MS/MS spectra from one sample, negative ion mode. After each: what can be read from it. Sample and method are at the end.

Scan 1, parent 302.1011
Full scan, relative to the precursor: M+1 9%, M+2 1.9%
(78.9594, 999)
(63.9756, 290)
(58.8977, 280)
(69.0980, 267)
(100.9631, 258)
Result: The ion is C9H21NO8P-. A better scan would help confirm this. Much of the strong signal is not assigned to this ion. RT = 853 s CE 53.

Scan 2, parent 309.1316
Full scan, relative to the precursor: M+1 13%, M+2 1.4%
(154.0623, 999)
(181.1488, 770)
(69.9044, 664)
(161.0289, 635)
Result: Best ion formula, uncertain: C12H17N6O4-. Another ion of the same compound would help confirm this. Much of the strong signal is not assigned to this ion. RT = 971 s CE 53.

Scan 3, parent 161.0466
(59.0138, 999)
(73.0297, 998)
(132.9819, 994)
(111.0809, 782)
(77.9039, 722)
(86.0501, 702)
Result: Best ion formula, uncertain: C7H5N4O-. Another ion of the same compound would help confirm this. Much of the strong signal is not assigned to this ion. The spectrum may be mixed. RT = 954 s CE 53.

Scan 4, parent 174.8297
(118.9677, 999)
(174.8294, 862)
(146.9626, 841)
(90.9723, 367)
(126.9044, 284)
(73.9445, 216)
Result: Reads as inorganic or metal-containing ion. The spectrum may be mixed. RT = 1465 s CE 53.

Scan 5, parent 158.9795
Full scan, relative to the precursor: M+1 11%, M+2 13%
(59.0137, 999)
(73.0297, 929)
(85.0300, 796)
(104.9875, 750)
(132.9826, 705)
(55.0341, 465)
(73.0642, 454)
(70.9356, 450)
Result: Reads as inorganic or metal-containing ion. A better scan would help confirm this. RT = 882 s CE 53.

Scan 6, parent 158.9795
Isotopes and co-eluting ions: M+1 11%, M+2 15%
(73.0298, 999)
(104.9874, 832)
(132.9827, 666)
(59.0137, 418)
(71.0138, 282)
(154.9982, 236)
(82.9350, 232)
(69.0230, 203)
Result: Reads as inorganic or metal-containing ion. A better scan would help confirm this. RT = 905 s CE 53.

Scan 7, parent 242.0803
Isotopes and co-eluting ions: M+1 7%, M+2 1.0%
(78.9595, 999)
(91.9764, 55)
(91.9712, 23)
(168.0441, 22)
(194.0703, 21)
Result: Ion C7H17NO6P-, likely [M-H]- of C7H18NO6P; structure open. RT = 833 s CE 53.
Annotated peaks: 78.9595: O3P-

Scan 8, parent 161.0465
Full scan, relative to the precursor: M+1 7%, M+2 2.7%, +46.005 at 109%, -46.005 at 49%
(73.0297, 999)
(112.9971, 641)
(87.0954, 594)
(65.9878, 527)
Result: Best ion formula, uncertain: C7H5N4O-. Another ion of the same compound would help confirm this. Much of the strong signal is not assigned to this ion. RT = 977 s CE 53.

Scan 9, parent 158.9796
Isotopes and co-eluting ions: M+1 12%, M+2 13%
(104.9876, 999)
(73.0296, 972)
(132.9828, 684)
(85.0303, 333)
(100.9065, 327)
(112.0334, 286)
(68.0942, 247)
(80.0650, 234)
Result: Formula: undetermined. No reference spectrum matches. RT = 928 s CE 53.

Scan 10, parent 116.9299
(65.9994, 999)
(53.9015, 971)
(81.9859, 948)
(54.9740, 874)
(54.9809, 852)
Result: Reads as inorganic or metal-containing ion. The spectrum may be mixed. RT = 1750 s CE 53.

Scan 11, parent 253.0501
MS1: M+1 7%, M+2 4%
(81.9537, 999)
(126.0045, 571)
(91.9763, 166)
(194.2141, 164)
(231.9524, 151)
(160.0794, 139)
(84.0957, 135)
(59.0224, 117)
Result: Reads as inorganic or metal-containing ion. RT = 803 s CE 53.

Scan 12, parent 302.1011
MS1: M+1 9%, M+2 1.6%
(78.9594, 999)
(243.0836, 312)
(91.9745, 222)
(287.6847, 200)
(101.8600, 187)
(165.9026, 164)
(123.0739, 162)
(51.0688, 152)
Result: Best ion formula, uncertain: C9H21NO8P-. Another ion of the same compound would help confirm this. RT = 830 s CE 53.
Annotated peaks: 78.9594: O3P-

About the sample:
Organism or sample type: Rattus norvegicus
Mass spectrometer: Thermo Q Exactive Orbitrap
Sample: material: serum; health: control (group housed); time: 3 weeks treatment; treatment: vehicle (saline); chromatography: HILIC; SeQuant ZIC-HILIC (150 x 2.1mm,5um); group: Control
Data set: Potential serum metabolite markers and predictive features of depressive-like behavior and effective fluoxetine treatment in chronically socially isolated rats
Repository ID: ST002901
